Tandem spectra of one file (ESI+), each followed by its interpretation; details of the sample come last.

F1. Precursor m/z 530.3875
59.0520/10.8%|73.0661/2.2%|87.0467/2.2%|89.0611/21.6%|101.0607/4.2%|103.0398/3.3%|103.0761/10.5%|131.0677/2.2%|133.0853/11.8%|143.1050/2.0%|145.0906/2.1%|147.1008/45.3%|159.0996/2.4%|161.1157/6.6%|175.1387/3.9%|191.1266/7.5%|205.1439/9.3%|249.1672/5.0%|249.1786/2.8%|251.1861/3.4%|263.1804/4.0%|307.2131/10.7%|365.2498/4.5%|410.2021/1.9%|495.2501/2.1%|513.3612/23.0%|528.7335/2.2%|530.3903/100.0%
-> Ion formula probably C25H56NO10+. The call may need more than this one scan. tR 4.7 min.

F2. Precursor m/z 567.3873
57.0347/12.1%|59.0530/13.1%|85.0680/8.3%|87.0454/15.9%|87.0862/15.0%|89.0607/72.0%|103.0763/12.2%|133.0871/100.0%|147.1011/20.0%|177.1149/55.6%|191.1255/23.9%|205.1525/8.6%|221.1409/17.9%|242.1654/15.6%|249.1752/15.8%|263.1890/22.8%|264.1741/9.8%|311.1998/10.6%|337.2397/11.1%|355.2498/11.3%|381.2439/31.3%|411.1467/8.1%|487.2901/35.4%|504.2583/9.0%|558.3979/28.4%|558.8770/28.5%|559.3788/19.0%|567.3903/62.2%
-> Ion formula probably C32H55O8+. tR 4.7 min.

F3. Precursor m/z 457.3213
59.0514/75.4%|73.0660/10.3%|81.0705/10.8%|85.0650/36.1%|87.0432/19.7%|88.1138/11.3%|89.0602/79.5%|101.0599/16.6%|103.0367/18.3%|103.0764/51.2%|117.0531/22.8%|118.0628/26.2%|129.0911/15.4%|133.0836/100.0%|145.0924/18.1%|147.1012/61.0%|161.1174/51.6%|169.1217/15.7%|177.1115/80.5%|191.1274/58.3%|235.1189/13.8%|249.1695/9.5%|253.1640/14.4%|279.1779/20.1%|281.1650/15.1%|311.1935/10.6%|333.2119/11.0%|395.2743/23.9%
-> Low-mass fragments fit 89.0602 C4H9O2+, 88.1138 C5H14N+, 87.0432 C4H7O2+, 81.0705 C6H9+, 73.0660 C4H9O+. Possible markers: 89.0602 (polyethylene glycol unit). No confident formula. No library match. tR 4.7 min.

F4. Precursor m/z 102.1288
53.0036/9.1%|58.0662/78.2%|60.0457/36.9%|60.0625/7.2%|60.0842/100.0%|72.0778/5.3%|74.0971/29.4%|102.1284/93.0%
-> Mass differences fit C2H4 to 74.0971. Low-mass fragments fit 74.0971 C4H12N+, 58.0662 C3H8N+. No confident formula. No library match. tR 4.8 min.

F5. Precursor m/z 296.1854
91.0552/4.6% <C7H7+>|119.0870/16.0% <C9H11+>|135.0807/31.1% <C9H11O+>|147.0813/22.8% <C10H11O+>|149.0243/4.5% <C8H5O3+>|159.0809/6.3% <C11H11O+>|161.0953/9.6%|165.0894/15.2%|173.0958/10.6%|173.1334/5.1% <C13H17+>|183.1180/6.0% <C14H15+>|186.1043/7.3%|199.1124/13.9% <C14H15O+ (C2H11NO3 lost)>|201.1273/10.1% <C14H17O+ (C2H9NO3 lost)>|215.1441/17.9% <C15H19O+ (CH7NO3 lost)>|225.1260/8.7%|243.1369/36.7%|261.1504/100.0% <C16H21O3+ (H2O + NH3 lost)>|281.0472/4.4%
-> Ion formula probably C16H26NO4+. tR 4.8 min.

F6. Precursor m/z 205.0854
55.0573/9.0%|61.0344/6.5%|65.0423/16.1%|67.0547/15.2% <C5H7+>|79.0561/7.4%|81.0714/10.9% <C6H9+>|84.9618/18.2%|91.0557/8.0% <C7H7+>|93.0365/11.9%|93.0688/9.7%|95.0888/8.9%|107.0873/16.5% <C8H11+ (C4H2O3 lost)>|109.1024/12.7%|115.0504/10.0%|119.0841/5.0%|121.0277/33.6% <C7H5O2+ (C5H8O lost)>|121.0985/10.0%|121.9074/5.0%|122.1102/5.0%|129.0717/12.1% <C10H9+ (C2H4O3 lost)>|135.1166/7.1%|145.1052/5.5%|149.0253/100.0% <C8H5O3+ (C4H8 lost)>|149.1268/13.0%|189.1048/6.3%
-> C12H13O3+; most likely C12H12O3 as [M+H]+. No structure assigned. tR 4.7 min.
Chance of each structure for C12H14O4 [M+H-H2O]+: Monobutyl phthalate, CCCCOC(=O)c1ccccc1C(=O)O, p=0.11; not listed, p=0.89

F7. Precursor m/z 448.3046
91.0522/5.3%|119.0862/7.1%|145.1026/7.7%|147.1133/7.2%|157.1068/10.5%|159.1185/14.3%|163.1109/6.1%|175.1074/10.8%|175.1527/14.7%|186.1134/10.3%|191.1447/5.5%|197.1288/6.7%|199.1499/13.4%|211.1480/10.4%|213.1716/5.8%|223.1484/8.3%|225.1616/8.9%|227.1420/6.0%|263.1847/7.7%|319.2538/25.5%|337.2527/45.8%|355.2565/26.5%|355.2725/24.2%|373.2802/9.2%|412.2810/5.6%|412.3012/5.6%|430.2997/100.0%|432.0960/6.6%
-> Mass differences fit H2O to 430.2997. Low-mass fragments fit 159.1185 C12H15+, 145.1026 C11H13+, 119.0862 C9H11+. No confident formula. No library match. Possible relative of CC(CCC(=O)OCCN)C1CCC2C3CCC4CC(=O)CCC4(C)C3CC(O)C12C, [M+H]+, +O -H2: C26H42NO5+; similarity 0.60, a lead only. tR 4.7 min.

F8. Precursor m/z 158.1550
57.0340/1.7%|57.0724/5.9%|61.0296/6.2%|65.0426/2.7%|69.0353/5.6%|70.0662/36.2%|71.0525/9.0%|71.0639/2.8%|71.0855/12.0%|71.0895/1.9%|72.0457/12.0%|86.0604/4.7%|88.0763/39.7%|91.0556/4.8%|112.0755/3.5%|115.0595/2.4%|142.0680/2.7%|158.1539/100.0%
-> Low-mass fragments fit 88.0763 C4H10NO+, 86.0604 C4H8NO+, 72.0457 C3H6NO+, 71.0855 C5H11+, 70.0662 C4H8N+. Possible markers: 70.0662 (proline immonium). No confident formula. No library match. tR 4.8 min.

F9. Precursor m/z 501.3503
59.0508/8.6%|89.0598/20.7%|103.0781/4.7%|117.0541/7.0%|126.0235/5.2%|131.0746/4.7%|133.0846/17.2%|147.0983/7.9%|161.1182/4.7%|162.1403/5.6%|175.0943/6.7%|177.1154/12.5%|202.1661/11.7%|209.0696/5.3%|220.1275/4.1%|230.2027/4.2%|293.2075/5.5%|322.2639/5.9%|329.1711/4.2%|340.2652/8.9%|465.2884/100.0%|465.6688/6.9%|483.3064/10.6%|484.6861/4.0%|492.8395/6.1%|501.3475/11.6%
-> Low-mass fragments fit 117.0541 C5H9O3+, 89.0598 C4H9O2+. Possible markers: 89.0598 (polyethylene glycol unit). No confident formula. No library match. tR 4.7 min.

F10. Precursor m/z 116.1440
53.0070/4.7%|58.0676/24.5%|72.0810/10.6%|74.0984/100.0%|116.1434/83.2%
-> C7H18N+; most likely C7H17N as [M+H]+. No structure assigned. Some main peaks are unassigned, so the spectrum may be mixed. tR 4.7 min.

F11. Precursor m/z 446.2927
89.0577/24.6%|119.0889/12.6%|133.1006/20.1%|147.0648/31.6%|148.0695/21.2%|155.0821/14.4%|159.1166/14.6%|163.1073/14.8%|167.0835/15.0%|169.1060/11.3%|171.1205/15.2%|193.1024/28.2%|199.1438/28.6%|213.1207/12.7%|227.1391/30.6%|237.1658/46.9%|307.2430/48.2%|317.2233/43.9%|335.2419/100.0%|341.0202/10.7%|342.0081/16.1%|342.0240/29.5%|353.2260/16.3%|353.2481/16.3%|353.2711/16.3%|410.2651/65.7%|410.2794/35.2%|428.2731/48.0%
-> Low-mass fragments fit 163.1073 C6H15N2O3+. No confident formula. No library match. tR 4.7 min.

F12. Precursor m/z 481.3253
126.0210/9.5%|133.0904/11.4%|145.1045/10.0%|155.0823/9.7% <C7H11N2O2+>|159.1152/11.8%|197.1337/11.6% <C15H17+>|199.1512/11.0%|209.1328/20.2% <C16H17+>|211.1556/10.5%|215.1457/12.2% <C15H19O+>|227.1827/9.4%|241.1607/9.6% <C17H21O+>|253.1897/19.0%|256.2116/9.9%|307.2481/36.9% <C16H35O5+>|325.2631/14.3%|335.2384/60.0% <C24H31O+>|338.2622/13.3%|353.2499/51.4% <C24H33O2+>|410.2519/9.4%|410.2764/23.1%|427.2915/12.8%|428.2669/16.1%|445.3183/10.9%|446.2961/100.0% <C26H40NO5+ (H2O + NH3 lost)>|446.3267/16.4%|463.3046/10.0%|464.3317/8.9%
-> Ion formula probably C26H45N2O6+. This ion alone may not settle the call. tR 4.7 min.

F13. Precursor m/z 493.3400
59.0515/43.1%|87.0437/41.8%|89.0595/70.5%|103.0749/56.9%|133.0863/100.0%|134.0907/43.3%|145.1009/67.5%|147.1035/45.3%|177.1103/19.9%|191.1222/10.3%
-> Low-mass fragments fit 89.0595 C4H9O2+, 87.0437 C4H7O2+. Possible markers: 89.0595 (polyethylene glycol unit). No confident formula. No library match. tR 4.7 min.

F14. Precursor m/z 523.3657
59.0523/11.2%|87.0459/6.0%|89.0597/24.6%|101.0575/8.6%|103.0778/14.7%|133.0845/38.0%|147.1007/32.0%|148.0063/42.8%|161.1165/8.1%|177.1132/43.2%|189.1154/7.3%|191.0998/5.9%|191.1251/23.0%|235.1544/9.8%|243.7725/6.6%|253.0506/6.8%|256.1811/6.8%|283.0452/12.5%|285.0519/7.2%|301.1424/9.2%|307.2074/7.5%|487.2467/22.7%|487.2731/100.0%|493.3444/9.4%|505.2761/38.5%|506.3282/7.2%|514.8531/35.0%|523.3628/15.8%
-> Low-mass fragments fit 89.0597 C4H9O2+. Possible markers: 89.0597 (polyethylene glycol unit). No confident formula. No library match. tR 4.7 min.

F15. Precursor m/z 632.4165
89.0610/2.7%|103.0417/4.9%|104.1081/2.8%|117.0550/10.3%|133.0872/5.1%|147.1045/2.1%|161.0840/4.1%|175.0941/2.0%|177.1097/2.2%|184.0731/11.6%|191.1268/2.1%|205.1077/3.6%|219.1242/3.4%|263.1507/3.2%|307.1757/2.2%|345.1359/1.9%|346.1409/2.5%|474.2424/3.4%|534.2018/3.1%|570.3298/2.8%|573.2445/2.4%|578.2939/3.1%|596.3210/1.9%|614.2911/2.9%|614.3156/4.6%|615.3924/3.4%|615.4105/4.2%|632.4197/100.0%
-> Mass differences fit NH3 to 615.3924. Low-mass fragments fit 117.0550 C5H9O3+, 104.1081 C5H14NO+, 89.0610 C4H9O2+. Possible markers: 104.1081 (choline), 89.0610 (polyethylene glycol unit). No confident formula. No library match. tR 4.7 min.

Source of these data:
Organism or sample type: Homo sapiens
Instrument: Q-Tof Premier
Study design: Serum metabolomics of human samples analysed by LC-MS on a Q-Tof Premier.
Method: Q-Tof Premier
Material: serum
Dataset: serum metabolomics
MassIVE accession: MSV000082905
